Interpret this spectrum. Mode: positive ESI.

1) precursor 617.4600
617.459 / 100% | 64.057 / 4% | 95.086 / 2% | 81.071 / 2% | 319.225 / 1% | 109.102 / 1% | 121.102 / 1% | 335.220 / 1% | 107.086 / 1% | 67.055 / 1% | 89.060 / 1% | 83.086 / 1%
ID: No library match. Formula: undetermined. By mass alone: 109.102 C8H13+, 107.086 C8H11+, 95.086 C7H11+, 89.060 C4H9O2+, 83.086 C6H11+, 81.071 C6H9+. Possible markers: 89.060 (polyethylene glycol unit). Observed at 8.4 min.

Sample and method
Sample origin: Euphorbiaceae
Instrument: Q-Exactive Plus
Preparation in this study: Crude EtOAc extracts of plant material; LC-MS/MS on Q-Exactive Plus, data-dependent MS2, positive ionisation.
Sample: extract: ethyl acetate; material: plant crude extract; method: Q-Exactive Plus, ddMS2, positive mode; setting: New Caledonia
Dataset: New Caledonian Euphorbiaceae part2
